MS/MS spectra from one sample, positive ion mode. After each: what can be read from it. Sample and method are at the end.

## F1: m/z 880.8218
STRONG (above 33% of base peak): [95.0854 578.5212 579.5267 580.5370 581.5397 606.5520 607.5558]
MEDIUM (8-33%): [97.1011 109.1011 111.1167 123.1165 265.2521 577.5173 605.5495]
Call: Tentative composition C55H108NO6+. What was isolated is the M+2 isotope of that ion. It comes off at 4292 s.

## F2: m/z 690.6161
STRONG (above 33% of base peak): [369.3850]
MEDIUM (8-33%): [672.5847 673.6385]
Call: Tentative composition C47H80NO2+. This scan alone may not settle the call. It comes off at 4293 s.

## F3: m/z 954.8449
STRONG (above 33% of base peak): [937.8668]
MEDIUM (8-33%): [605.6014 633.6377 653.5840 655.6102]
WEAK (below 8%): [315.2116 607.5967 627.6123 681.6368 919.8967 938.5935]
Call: Tentative composition C61H112NO6+. This scan alone may not settle the call. Much of the strong signal is not assigned to this ion. It comes off at 4294 s.

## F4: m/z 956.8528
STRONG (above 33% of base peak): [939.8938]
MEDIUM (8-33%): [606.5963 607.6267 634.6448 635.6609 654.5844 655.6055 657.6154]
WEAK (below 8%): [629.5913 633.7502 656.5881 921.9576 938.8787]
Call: Tentative composition C61H112NO6+. What was isolated is the M+2 isotope of that ion. It comes off at 4295 s.

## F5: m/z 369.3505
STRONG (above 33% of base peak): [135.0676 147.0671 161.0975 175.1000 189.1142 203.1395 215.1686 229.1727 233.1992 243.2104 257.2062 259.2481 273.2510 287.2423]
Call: Tentative composition C27H45+. Much of the strong signal is not assigned to this ion. It comes off at 4296 s.

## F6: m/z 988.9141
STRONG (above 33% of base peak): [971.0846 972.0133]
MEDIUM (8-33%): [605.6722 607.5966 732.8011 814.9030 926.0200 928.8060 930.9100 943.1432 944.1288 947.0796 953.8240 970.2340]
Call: Tentative composition C63H120NO6+. What was isolated is the M+2 isotope of that ion. It comes off at 4299 s.

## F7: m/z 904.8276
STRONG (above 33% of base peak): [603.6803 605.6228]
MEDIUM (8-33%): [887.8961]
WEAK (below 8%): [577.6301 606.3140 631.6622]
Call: Tentative composition C57H110NO6+. It comes off at 4301 s.
Annotated peaks: 577.6301 = C40H81O+; 603.6803 = C43H87+; 605.6228 = C41H81O2+

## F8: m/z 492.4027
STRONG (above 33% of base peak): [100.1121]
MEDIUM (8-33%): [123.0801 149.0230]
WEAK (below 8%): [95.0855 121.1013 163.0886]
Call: Tentative composition C30H54NO4+. Confidence 0.59. It comes off at 4302 s.
Annotated peaks: 95.0855 = C7H11+; 100.1121 = C6H14N+; 121.1013 = C9H13+; 123.0801 = C8H11O+; 149.0230 = C8H5O3+

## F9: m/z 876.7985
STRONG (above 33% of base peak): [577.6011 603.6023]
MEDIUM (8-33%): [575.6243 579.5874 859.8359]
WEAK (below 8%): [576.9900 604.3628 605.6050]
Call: The ion is C55H106NO6+. This scan alone may not settle the call. It comes off at 4306 s.

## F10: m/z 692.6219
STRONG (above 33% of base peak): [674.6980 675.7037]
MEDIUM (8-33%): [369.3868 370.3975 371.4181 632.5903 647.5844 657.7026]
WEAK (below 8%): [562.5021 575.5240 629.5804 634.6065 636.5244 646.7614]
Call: Likely inorganic or metal-containing ion. Confidence 0.65. It comes off at 4307 s.

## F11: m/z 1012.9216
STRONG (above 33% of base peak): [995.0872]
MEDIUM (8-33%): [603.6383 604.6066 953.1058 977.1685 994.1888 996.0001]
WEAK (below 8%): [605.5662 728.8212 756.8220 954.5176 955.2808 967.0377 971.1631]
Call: Tentative composition C65H122NO6+. It comes off at 4312 s.

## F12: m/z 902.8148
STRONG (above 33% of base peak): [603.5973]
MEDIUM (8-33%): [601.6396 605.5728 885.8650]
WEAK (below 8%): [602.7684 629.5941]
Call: Tentative composition C57H108NO6+. Confidence 0.84. It comes off at 4317 s.

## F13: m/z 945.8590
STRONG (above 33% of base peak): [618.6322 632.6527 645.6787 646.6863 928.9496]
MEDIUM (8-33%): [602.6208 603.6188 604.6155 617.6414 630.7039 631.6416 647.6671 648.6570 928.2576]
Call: Tentative composition C59H113N2O6+. This ion alone may not settle the call. Confidence 0.70. It comes off at 4319 s.
Annotated peaks: 602.6208 = C41H80NO+; 603.6188 = C40H79N2O+; 646.6863 = C44H88NO+; 647.6671 = C44H87O2+; 648.6570 = C47H84+•

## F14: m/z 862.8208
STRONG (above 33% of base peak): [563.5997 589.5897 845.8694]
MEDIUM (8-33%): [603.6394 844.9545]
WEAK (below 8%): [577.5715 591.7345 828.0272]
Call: Tentative composition C55H108NO5+. Confidence 0.69. It comes off at 4325 s.
Annotated peaks: 589.5897 = C40H77O2+

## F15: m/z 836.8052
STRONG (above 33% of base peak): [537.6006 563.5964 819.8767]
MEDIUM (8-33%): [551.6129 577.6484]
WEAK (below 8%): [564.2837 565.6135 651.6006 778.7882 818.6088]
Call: The ion is C53H106NO5+. This scan alone may not settle the call. It comes off at 4326 s.

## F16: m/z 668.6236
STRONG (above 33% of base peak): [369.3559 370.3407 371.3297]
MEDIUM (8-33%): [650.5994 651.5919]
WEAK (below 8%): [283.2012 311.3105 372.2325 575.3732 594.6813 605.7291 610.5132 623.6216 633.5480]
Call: Tentative composition C45H80NO2+. What was isolated is the M+2 isotope of that ion. It comes off at 4327 s.

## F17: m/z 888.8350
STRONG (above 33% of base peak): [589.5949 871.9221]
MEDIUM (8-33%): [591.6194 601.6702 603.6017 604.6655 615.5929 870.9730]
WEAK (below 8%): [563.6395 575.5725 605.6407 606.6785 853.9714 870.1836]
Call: Tentative composition C57H110NO5+. This scan alone may not settle the call. It comes off at 4327 s.

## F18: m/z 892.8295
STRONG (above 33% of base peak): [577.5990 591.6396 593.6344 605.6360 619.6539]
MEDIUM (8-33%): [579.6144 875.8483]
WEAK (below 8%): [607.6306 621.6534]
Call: The ion is C56H110NO6+. This scan alone may not settle the call. It comes off at 4329 s.

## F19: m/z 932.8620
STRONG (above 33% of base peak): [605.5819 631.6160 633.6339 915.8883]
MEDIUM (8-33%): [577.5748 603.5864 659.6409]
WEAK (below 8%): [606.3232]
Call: The ion is C59H114NO6+. This scan alone may not settle the call. It comes off at 4332 s.

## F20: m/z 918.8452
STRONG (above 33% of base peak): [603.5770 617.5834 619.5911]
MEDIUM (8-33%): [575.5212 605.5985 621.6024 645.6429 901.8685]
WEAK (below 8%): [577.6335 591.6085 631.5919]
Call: The ion is C58H112NO6+. This scan alone may not settle the call. It comes off at 4332 s.

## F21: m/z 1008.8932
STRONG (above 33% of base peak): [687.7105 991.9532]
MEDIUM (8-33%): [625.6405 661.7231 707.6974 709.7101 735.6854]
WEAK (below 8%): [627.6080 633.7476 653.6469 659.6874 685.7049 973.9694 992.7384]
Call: Tentative composition C65H118NO6+. Much of the strong signal is not assigned to this ion. It comes off at 4334 s.

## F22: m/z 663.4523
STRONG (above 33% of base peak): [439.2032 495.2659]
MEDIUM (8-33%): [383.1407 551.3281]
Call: Likely Tris(2,4-di-tert-butylphenyl)phosphate, CC(C)(C)c1ccc(OP(=O)(Oc2ccc(C(C)(C)C)cc2C(C)(C)C)Oc2ccc(C(C)(C)C)cc2C(C)(C)C)c(C(C)(C)C)c1 or a close isomer (C42H63O4P, [M+H]+). Class: Organic phosphoric acids and derivatives. Confidence 0.83. It comes off at 4334 s.
Annotated peaks: 383.1407 = C22H24O4P+; 439.2032 = C26H32O4P+; 495.2659 = C30H40O4P+; 551.3281 = C34H48O4P+
Structure candidates for C42H63O4P [M+H]+, most likely first: 43% Tris(2,4-di-tert-butylphenyl)phosphate, CC(C)(C)c1ccc(OP(=O)(Oc2ccc(C(C)(C)C)cc2C(C)(C)C)Oc2ccc(C(C)(C)C)cc2C(C)(C)C)c(C(C)(C)C)c1; 3% tris(3,5-ditert-butylphenyl) phosphate, CC(C)(C)c1cc(OP(=O)(Oc2cc(C(C)(C)C)cc(C(C)(C)C)c2)Oc2cc(C(C)(C)C)cc(C(C)(C)C)c2)cc(C(C)(C)C)c1; 54% something else

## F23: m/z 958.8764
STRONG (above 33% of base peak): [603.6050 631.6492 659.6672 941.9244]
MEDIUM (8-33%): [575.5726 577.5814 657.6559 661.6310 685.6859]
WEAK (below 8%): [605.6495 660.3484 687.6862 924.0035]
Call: C61H116NO6+; most likely C61H112O6 as [M+NH4]+. No structure assigned. This scan alone may not settle the call. Confidence 0.93. It comes off at 4337 s.
Annotated peaks: 603.6050 = C41H79O2+; 657.6559 = C45H85O2+; 659.6672 = C45H87O2+; 685.6859 = C47H89O2+

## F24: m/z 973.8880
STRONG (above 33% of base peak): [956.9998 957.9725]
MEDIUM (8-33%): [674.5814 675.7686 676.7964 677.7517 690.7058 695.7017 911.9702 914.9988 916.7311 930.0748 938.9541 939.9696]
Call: Tentative composition C61H117N2O6+. This ion alone may not settle the call. Much of the strong signal is not assigned to this ion. It comes off at 4337 s.

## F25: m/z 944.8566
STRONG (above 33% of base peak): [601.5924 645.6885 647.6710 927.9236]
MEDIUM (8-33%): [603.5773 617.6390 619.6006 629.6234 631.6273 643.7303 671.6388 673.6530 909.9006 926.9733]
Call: Tentative composition C60H114NO6+. This scan alone may not settle the call. Confidence 0.55. It comes off at 4338 s.
Annotated peaks: 601.5924 = C41H77O2+; 619.6006 = C41H79O3+; 629.6234 = C43H81O2+; 645.6885 = C45H89O+; 647.6710 = C44H87O2+

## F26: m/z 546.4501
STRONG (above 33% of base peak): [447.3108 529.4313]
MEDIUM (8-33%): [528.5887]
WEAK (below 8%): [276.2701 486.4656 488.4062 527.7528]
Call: Tentative composition C34H60NO4+. Much of the strong signal is not assigned to this ion. It comes off at 4342 s.

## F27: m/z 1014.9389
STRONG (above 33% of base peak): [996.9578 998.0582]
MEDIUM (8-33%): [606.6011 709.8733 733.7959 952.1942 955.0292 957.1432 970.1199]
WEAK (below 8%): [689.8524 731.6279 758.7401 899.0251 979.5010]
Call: Tentative composition C65H124NO6+. It comes off at 4346 s.

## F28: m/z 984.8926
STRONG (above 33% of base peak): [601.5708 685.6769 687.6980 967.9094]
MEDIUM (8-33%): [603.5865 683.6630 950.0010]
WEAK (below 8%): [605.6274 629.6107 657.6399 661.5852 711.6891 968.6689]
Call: Tentative composition C63H118NO6+. It comes off at 4348 s.

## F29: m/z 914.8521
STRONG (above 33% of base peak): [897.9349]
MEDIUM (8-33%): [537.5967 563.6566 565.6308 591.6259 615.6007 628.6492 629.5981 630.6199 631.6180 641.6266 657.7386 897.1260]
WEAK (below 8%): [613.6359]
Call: Tentative composition C59H112NO5+. This scan alone may not settle the call. It comes off at 4350 s.

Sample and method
Sample origin: Mus musculus
Acquired on: LTQ Orbitrap Velos Pro
This injection: method: lipidomics LC-MS/MS positive mode, LTQ Orbitrap Velos Pro; time: 1 days; material: lung
Title: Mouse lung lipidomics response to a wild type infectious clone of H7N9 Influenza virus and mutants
